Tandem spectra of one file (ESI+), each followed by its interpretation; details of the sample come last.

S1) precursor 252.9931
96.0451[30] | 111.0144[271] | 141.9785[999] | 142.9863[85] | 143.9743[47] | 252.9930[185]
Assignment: [M+H]+ of C10H8N2S3; best candidate, uncertain: 2-(pyridin-2-yltrisulfanyl)pyridine, c1ccc(SSSc2ccccn2)nc1. Likely class: Pyridines and derivatives. Eluted at 9.4 min.
Fragment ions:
  m/z 111.0144 C5H5NS+•
  m/z 141.9785 C5H4NS2+
  m/z 252.9930 C10H9N2S3+ precursor
Structure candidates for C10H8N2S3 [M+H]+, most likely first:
  2-(pyridin-2-yltrisulfanyl)pyridine, c1ccc(SSSc2ccccn2)nc1: 0.52
  3-(pyridin-3-yltrisulfanyl)pyridine, c1cncc(SSSc2cccnc2)c1: 0.04
  4-(pyridin-4-yltrisulfanyl)pyridine, c1cc(SSSc2ccncc2)ccn1: 0.03
  none of these: 0.41

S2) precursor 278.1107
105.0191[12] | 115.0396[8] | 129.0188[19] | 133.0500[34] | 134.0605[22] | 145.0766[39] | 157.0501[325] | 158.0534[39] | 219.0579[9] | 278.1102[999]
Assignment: By mass alone: 133.0500 C5H9O4+, 129.0188 C5H5O4+. Eluted at 8.1 min.

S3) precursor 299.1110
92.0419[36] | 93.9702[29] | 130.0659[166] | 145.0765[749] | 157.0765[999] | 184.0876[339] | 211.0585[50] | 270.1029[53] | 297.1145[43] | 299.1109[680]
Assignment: Best ion formula, uncertain: C12H20NaO7+. Much of the strong signal is not assigned to this ion. Eluted at 8.9 min.

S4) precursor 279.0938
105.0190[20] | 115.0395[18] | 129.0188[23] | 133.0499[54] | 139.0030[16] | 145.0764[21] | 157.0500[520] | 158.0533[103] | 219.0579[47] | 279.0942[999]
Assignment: Best ion formula, uncertain: C18H16OP+. Eluted at 8.6 min.

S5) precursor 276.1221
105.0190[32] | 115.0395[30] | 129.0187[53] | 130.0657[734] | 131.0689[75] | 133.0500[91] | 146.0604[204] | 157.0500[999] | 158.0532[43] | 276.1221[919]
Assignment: Best ion formula, uncertain: C13H19NNaO4+. Eluted at 8.8 min.
Fragment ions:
  m/z 129.0187 C5H5O4+
  m/z 130.0657 C9H8N+
  m/z 133.0500 C5H9O4+
  m/z 146.0604 C9H8NO+
  m/z 276.1221 C13H19NNaO4+ precursor

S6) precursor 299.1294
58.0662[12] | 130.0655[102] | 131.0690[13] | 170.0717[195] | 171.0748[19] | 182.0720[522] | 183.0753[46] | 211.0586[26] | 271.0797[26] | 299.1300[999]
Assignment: Best ion formula, uncertain: C19H15N4+. Eluted at 8.6 min.
Fragment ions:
  m/z 130.0655 C9H8N+
  m/z 170.0717 C10H8N3+
  m/z 182.0720 C11H8N3+
  m/z 299.1300 C19H15N4+ precursor

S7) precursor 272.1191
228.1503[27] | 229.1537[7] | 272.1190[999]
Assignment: The ion is C18H14N3+. This scan alone may not settle the call. Eluted at 9.4 min.

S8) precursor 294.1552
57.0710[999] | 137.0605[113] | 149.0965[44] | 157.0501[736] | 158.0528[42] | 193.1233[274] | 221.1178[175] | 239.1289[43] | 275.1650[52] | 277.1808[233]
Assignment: [M+NH4]+ of C12H20O7; best candidate, uncertain: Triethyl citrate, CCOC(=O)CC(O)(CC(=O)OCC)C(=O)OCC. Eluted at 9.3 min.
Fragment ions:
  m/z 57.0710 C4H9+
  m/z 137.0605 C8H9O2+
  m/z 149.0965 C10H13O+
Structure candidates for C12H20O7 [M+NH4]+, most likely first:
  Triethyl citrate, CCOC(=O)CC(O)(CC(=O)OCC)C(=O)OCC: 0.64
  none of these: 0.36

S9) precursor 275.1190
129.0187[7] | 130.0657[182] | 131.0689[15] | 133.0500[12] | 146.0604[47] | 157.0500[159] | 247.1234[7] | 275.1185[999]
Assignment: By mass alone: 130.0657 C9H8N+. Eluted at 8.8 min.

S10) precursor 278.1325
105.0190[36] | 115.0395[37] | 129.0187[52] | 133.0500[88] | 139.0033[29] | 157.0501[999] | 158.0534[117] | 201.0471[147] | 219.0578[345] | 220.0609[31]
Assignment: [M+H]+ of C12H20O7, probably Triethyl citrate, CCOC(=O)CC(O)(CC(=O)OCC)C(=O)OCC. Likely class: Carboxylic acids and derivatives. What was isolated is the M+1 isotope of that ion. Eluted at 9.3 min.

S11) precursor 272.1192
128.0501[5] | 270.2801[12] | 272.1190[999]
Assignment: The ion is C18H14N3+. This scan alone may not settle the call. Eluted at 8.9 min.

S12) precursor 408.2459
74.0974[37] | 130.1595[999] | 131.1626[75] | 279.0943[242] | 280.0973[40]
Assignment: Candidate ion formulas, none certain: C25H31FN3O+ 0.33. By mass alone: 130.1595 C8H20N+. Eluted at 9.3 min.

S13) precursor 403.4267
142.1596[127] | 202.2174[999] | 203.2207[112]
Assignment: Best ion formula, uncertain: C24H55N2O2+. This ion alone may not settle the call. Eluted at 8.2 min.
Fragment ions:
  m/z 142.1596 C9H20N+
  m/z 202.2174 C12H28NO+

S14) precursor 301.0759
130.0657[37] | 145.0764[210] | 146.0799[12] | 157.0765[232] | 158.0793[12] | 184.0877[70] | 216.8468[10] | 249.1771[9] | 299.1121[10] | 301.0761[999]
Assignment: Best ion formula, uncertain: C18H15NaOP+. This ion alone may not settle the call. Eluted at 9.0 min.

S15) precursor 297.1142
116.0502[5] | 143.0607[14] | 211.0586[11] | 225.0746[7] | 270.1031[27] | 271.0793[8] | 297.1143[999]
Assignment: Neutral losses: HCN to 270.1031. By mass alone: 143.0607 C9H7N2+, 116.0502 C8H6N+. Eluted at 8.9 min.

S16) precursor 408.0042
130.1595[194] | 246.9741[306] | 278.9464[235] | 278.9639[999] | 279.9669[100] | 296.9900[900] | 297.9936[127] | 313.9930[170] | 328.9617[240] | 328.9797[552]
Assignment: Reads as inorganic or metal-containing ion. Eluted at 8.8 min.

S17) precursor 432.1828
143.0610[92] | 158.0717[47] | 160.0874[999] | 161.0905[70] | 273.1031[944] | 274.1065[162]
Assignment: Candidate ion formulas, none certain: C19H26N7O3S+ 0.16. By mass alone: 160.0874 C9H10N3+, 143.0610 C9H7N2+. Eluted at 8.4 min.

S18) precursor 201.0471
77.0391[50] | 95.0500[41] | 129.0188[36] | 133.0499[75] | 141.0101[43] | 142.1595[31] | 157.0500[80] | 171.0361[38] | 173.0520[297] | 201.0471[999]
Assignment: Ion C12H10OP+, likely [M+H]+ of C12H9OP; structure open. Eluted at 9.0 min.

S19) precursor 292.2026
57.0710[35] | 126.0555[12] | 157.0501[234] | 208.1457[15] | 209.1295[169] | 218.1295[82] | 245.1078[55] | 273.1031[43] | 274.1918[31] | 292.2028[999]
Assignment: Ion C16H26N3O2+, likely [M+H]+ of C16H25N3O2; structure open. Eluted at 8.5 min.

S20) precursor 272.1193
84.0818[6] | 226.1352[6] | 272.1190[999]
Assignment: The ion is C18H14N3+. This scan alone may not settle the call. Eluted at 8.3 min.

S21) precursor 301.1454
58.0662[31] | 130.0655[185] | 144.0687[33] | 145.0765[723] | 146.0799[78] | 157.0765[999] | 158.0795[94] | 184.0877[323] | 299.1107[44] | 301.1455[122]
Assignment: Ion C19H17N4+, likely [M+H]+ of C19H16N4; structure open. Eluted at 8.9 min.
Fragment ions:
  m/z 130.0655 C9H8N+
  m/z 145.0765 C9H9N2+
  m/z 157.0765 C10H9N2+
  m/z 184.0877 C11H10N3+
  m/z 301.1455 C19H17N4+ precursor

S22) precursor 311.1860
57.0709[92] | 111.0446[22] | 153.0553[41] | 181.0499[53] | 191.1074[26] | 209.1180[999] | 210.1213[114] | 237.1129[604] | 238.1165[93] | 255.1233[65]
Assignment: Ion C17H27O5+, likely [M+H]+ of C17H26O5; structure open. Eluted at 9.4 min.
Fragment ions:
  m/z 57.0709 C4H9+
  m/z 153.0553 C8H9O3+
  m/z 181.0499 C9H9O4+
  m/z 209.1180 C12H17O3+
  m/z 237.1129 C13H17O4+ loss of C4H10O
  m/z 255.1233 C13H19O5+ loss of C4H8

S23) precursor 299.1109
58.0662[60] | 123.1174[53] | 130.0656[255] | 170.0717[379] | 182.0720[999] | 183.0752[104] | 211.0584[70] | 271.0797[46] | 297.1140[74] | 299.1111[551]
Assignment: The ion is C12H20NaO7+. Eluted at 8.6 min.

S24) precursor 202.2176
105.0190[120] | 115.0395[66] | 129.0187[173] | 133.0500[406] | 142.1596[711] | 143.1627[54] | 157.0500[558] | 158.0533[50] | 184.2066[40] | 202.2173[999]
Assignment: Ion C12H28NO+, likely [M+H]+ of C12H27NO; structure open. Eluted at 8.1 min.

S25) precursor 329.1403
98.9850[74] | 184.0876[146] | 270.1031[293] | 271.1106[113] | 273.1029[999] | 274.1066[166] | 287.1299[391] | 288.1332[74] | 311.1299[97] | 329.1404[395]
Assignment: Candidate ion formulas, none certain: C17H23ClN2NaO+ 0.15; C20H17N4O+ 0.08. Neutral losses: C2H2O to 287.1299. Eluted at 9.2 min.

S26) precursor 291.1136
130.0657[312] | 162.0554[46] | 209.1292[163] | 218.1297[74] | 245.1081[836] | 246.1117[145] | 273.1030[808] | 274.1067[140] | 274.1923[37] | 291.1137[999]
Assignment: Ion C18H15N2O2+, likely [M+H]+ of C18H14N2O2; structure open. Eluted at 8.4 min.
Fragment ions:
  m/z 130.0657 C9H8N+
  m/z 162.0554 C9H8NO2+
  m/z 245.1081 C17H13N2+ loss of CH2O2
  m/z 273.1030 C18H13N2O+ loss of H2O
  m/z 291.1137 C18H15N2O2+ precursor

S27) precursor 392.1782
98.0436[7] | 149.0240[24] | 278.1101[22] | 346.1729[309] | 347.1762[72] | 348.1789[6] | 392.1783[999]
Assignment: Candidate ion formulas, none certain: C23H23FN3O2+ 0.11. Neutral losses: CH2O2 to 346.1729. Eluted at 8.2 min.

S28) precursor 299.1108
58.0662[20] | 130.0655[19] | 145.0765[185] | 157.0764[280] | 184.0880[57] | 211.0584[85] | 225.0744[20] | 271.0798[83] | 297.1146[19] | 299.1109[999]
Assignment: Best ion formula, uncertain: C12H20NaO7+. Eluted at 9.3 min.

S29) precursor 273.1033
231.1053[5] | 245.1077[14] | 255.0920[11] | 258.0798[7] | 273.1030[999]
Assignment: Ion C18H13N2O+, likely [M+H]+ of C18H12N2O; structure open. Eluted at 8.6 min.
Fragment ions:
  m/z 231.1053 C17H13N+•
  m/z 245.1077 C17H13N2+ loss of CO
  m/z 255.0920 C18H11N2+ loss of H2O
  m/z 258.0798 C17H10N2O+•
  m/z 273.1030 C18H13N2O+ precursor
Structure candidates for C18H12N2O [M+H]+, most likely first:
  5,7-dihydroindolo[2,3-b]carbazol-6-ol, Oc1c2[nH]c3ccccc3c2cc2c1[nH]c1ccccc12: 0.24
  11,12-dihydroindolo[2,3-a]carbazol-5-ol, Oc1cc2c3ccccc3[nH]c2c2[nH]c3ccccc3c12: 0.22
  O=C1C2=C3Nc4ccccc4C3C=CN2c2ccccc21: 0.14
  3-(quinolin-8-ylmethylidene)-1H-indol-2-one, O=C1Nc2ccccc2C1=Cc1cccc2cccnc12: 0.05
  none of these: 0.35

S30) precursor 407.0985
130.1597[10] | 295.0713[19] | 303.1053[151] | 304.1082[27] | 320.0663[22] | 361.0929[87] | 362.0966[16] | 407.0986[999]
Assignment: Neutral losses: CH2O2 to 361.0929. By mass alone: 130.1597 C8H20N+. Eluted at 8.0 min.

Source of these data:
Species: Homo sapiens
Acquired on: Q Exactive
Sample metadata: material: cultured cells
Dataset: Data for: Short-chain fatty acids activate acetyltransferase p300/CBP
